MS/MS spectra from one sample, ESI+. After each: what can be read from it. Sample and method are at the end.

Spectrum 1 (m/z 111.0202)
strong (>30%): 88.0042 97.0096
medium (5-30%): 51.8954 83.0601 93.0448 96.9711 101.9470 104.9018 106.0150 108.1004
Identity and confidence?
Not annotated. Retention time: 6.5 min.

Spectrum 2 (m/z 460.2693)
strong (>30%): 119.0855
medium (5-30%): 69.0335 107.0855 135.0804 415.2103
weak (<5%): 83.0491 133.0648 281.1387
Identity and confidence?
Ion formula probably C26H38NO6+. A better scan would help confirm this. Retention time: 6.6 min.
Peak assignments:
  69.0335 C4H5O+
  107.0855 C8H11+
  119.0855 C9H11+
  135.0804 C9H11O+
  415.2103 C24H31O6+ loss of C2H7N

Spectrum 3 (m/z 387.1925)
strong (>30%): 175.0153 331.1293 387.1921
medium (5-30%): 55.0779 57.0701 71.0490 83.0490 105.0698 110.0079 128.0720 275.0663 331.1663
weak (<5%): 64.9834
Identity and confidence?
Ion formula probably C21H27N2O5+. Retention time: 6.6 min.
Peak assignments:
  57.0701 C4H9+
  71.0490 C4H7O+
  83.0490 C5H7O+
  105.0698 C8H9+
  110.0079 CH4NO5+
  275.0663 C13H11N2O5+
  331.1293 C17H19N2O5+ loss of C4H8
  331.1663 C18H23N2O4+ loss of C3H4O
  387.1921 precursor

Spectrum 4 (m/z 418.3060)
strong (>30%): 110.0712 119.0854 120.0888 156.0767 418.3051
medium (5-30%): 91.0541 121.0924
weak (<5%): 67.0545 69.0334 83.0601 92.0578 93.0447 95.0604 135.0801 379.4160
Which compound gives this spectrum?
Tentatively the lipid FA 18:2 amide of histidine (C24H39N3O3, [M+H]+). Retention time: 6.7 min.
Peak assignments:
  83.0601 C4H7N2+
  91.0541 C7H7+
  93.0447 C5H5N2+
  110.0712 C5H8N3+
  119.0854 C9H11+
  156.0767 C6H10N3O2+
  418.3051 precursor

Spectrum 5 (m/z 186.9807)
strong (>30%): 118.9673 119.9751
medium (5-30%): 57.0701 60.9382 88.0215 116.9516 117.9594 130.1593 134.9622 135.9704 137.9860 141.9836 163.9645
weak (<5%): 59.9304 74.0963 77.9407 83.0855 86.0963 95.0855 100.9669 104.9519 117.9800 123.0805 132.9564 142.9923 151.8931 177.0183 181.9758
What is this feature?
Reads as inorganic or metal-containing ion. Retention time: 6.7 min.

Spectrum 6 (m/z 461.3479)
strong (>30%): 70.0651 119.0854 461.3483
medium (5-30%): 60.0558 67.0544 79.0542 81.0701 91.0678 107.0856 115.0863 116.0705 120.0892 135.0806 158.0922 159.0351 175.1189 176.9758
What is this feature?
Tentatively the lipid FA 20:4 amide of arginine (C26H44N4O3, [M+H]+). Retention time: 6.7 min.
Peak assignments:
  67.0544 C5H7+
  70.0651 C4H8N+
  79.0542 C6H7+
  81.0701 C6H9+
  107.0856 C8H11+
  115.0863 C5H11N2O+
  116.0705 C5H10NO2+
  119.0854 C9H11+
  135.0806 C9H11O+
  158.0922 C6H12N3O2+
  175.1189 C6H15N4O2+
  461.3483 precursor

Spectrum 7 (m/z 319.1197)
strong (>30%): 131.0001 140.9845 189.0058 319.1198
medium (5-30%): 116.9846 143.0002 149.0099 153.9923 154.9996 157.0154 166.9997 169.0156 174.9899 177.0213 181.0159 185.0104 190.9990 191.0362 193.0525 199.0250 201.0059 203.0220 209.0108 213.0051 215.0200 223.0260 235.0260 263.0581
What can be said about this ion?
Likely nickel adduct ion: NiC17H25O2+. Retention time: 6.9 min.

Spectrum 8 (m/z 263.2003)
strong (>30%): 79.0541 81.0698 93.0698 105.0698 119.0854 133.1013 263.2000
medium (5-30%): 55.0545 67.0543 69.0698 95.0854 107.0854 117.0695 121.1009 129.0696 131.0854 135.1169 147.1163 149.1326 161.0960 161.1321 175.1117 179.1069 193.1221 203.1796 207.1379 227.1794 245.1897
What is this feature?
Tentatively the lipid FA 17:3;O (C17H28O3, [M+H-H2O]+). Retention time: 6.9 min.
Peak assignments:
  55.0545 C4H7+
  67.0543 C5H7+
  69.0698 C5H9+
  79.0541 C6H7+
  81.0698 C6H9+
  93.0698 C7H9+
  95.0854 C7H11+
  105.0698 C8H9+
  107.0854 C8H11+
  117.0695 C9H9+
  119.0854 C9H11+
  121.1009 C9H13+
  129.0696 C10H9+
  131.0854 C10H11+
  133.1013 C10H13+
  135.1169 C10H15+
  147.1163 C11H15+
  149.1326 C11H17+
  161.0960 C11H13O+
  161.1321 C12H17+
  175.1117 C12H15O+ loss of C5H12O
  179.1069 C11H15O2+ loss of C6H12
  193.1221 C12H17O2+ loss of C5H10
  203.1796 C15H23+ loss of C2H4O2
  207.1379 C13H19O2+ loss of C4H8
  227.1794 C17H23+ loss of 2 H2O
  245.1897 C17H25O+ loss of H2O
  263.2000 precursor

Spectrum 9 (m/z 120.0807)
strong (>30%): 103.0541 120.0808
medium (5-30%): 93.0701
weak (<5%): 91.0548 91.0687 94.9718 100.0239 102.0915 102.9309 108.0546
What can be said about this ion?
Composition C8H10N+; not identified further. A better scan would help confirm this. Retention time: 6.9 min.
Peak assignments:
  91.0548 C7H7+ loss of CH3N
  93.0701 C7H9+ loss of HCN
  103.0541 C8H7+ loss of NH3
  120.0808 precursor

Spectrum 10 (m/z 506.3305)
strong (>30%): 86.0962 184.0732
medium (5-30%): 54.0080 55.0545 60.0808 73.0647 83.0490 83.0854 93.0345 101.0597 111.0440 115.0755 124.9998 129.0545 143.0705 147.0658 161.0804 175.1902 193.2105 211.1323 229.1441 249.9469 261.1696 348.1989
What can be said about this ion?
Fragments with one fitting formula: 143.0705 C7H11O3+, 129.0545 C6H9O3+, 115.0755 C6H11O2+, 111.0440 C6H7O2+, 101.0597 C5H9O2+, 86.0962 C5H12N+, 83.0854 C6H11+, 83.0490 C5H7O+, 73.0647 C4H9O+, 60.0808 C3H10N+, 55.0545 C4H7+. Retention time: 6.9 min.

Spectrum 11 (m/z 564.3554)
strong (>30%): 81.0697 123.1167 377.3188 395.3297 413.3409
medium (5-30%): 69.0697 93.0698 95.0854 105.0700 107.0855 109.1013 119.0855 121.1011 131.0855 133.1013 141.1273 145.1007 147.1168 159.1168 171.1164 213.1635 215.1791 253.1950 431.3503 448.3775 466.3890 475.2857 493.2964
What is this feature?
Composition C28H54NO8S+; not identified further. Retention time: 6.9 min.
Peak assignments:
  69.0697 C5H9+
  81.0697 C6H9+
  93.0698 C7H9+
  95.0854 C7H11+
  105.0700 C8H9+
  107.0855 C8H11+
  109.1013 C8H13+
  119.0855 C9H11+
  121.1011 C9H13+
  123.1167 C9H15+
  131.0855 C10H11+
  133.1013 C10H13+
  141.1273 C9H17O+
  145.1007 C11H13+
  147.1168 C11H15+
  159.1168 C12H15+
  171.1164 C13H15+
  213.1635 C16H21+
  215.1791 C16H23+
  253.1950 C19H25+
  466.3890 C28H52NO4+ loss of H2O4S
  475.2857 C28H43O4S+ loss of H11NO4
  493.2964 C28H45O5S+ loss of H9NO3

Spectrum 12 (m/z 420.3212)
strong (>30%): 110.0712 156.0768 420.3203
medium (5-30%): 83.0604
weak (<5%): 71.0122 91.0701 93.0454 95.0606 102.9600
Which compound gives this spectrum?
Tentatively the lipid FA 18:1 amide of histidine (C24H41N3O3, [M+H]+). Retention time: 6.9 min.
Peak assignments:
  83.0604 C4H7N2+
  95.0606 C5H7N2+
  110.0712 C5H8N3+
  156.0768 C6H10N3O2+
  420.3203 precursor

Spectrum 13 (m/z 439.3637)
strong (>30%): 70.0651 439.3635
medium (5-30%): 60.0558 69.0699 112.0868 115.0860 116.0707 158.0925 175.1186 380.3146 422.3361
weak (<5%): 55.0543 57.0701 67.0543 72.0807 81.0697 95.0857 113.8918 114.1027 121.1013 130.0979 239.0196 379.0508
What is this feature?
Tentatively the lipid FA 18:1 amide of arginine (C24H46N4O3, [M+H]+). Retention time: 7.0 min.
Peak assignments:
  55.0543 C4H7+
  57.0701 C4H9+
  67.0543 C5H7+
  69.0699 C5H9+
  70.0651 C4H8N+
  72.0807 C4H10N+
  81.0697 C6H9+
  95.0857 C7H11+
  112.0868 C5H10N3+
  114.1027 C5H12N3+
  115.0860 C5H11N2O+
  116.0707 C5H10NO2+
  121.1013 C9H13+
  130.0979 C5H12N3O+
  158.0925 C6H12N3O2+
  175.1186 C6H15N4O2+
  422.3361 C24H44N3O3+ loss of NH3
  439.3635 precursor

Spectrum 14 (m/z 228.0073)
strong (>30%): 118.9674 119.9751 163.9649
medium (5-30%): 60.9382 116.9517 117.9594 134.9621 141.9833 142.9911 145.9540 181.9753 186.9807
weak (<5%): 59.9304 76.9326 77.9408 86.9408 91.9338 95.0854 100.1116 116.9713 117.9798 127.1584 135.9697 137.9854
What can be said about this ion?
Reads as inorganic or metal-containing ion. Retention time: 7.0 min.

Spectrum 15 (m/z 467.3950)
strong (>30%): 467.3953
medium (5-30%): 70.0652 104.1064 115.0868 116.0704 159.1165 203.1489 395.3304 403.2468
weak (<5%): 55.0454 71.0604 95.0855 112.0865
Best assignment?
Likely formula C26H50N4O3 ([M+H]+, ion C26H51N4O3+). Retention time: 7.1 min.
Peak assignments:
  70.0652 C4H8N+
  71.0604 C3H7N2+
  95.0855 C7H11+
  104.1064 C5H14NO+
  112.0865 C5H10N3+
  115.0868 C5H11N2O+
  116.0704 C5H10NO2+
  159.1165 C12H15+
  395.3304 C26H41N3+•
  467.3953 precursor

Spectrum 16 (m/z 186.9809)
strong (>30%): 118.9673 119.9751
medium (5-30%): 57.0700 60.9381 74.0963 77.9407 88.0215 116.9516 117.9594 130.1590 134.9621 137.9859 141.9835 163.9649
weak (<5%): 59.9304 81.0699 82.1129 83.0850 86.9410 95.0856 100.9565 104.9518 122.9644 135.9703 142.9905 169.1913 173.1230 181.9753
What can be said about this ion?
Reads as inorganic or metal-containing ion. Retention time: 7.1 min.

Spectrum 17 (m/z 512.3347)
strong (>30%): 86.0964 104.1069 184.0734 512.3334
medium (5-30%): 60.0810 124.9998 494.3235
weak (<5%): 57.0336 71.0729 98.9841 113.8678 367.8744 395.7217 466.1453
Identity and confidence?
Tentatively the lipid LPC 16:0;O (C24H50NO8P, [M+H]+). Retention time: 7.1 min.
Peak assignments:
  60.0810 C3H10N+
  86.0964 C5H12N+
  104.1069 C5H14NO+
  124.9998 C2H6O4P+
  184.0734 C5H15NO4P+
  494.3235 C24H49NO7P+ loss of H2O
  512.3334 precursor

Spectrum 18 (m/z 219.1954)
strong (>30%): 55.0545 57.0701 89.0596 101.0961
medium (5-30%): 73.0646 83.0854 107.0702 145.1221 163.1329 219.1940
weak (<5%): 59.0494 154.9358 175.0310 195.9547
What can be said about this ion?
Likely 1-[2-(2-butoxyethoxy)ethoxy]butane, CCCCOCCOCCOCCCC (C12H26O3, [M+H]+). Likely class: Organooxygen compounds. Retention time: 7.1 min.
Possible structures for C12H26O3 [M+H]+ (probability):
  1-[2-(2-butoxyethoxy)ethoxy]butane, CCCCOCCOCCOCCCC (72%)
  none of these (28%)
Peak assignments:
  55.0545 C4H7+
  57.0701 C4H9+ (piece *CCCC)
  73.0646 C4H9O+ (piece *OCCCC)
  83.0854 C6H11+
  101.0961 C6H13O+ (piece *CCOCCCC)
  107.0702 C4H11O3+
  145.1221 C8H17O2+ (piece *CCOCCOCCCC)
  163.1329 C8H19O3+ (piece *OCCOCCOCCCC)
  219.1940 precursor

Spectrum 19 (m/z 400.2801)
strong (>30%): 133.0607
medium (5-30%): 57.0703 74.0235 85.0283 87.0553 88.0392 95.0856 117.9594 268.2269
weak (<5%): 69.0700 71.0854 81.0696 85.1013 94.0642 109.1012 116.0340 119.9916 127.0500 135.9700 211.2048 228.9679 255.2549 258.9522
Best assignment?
Tentatively CCCCCCCCCCCCCC(=O)NCC(=O)NC(CC(N)=O)C(=O)O or a related isomer (C20H37N3O5, [M+H]+). Likely class: Carboxylic acids and derivatives. Retention time: 7.1 min.
Possible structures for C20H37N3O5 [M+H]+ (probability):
  CCCCCCCCCCCCCC(=O)NCC(=O)NC(CC(N)=O)C(=O)O (68%)
  none of these (32%)
Peak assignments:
  57.0703 C4H9+
  74.0235 C2H4NO2+
  85.0283 C4H5O2+
  85.1013 C6H13+
  87.0553 C3H7N2O+
  88.0392 C3H6NO2+
  95.0856 C7H11+
  133.0607 C4H9N2O3+
  268.2269 C16H30NO2+

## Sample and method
Organism: Mus musculus
Mass spectrometer: Q Exactive
Preparation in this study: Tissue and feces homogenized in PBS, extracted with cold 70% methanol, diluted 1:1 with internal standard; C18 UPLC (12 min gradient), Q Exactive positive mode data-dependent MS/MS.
Run details: extract: 70% methanol; material: ileum
Dataset: BAAT knockout mouse metabolome
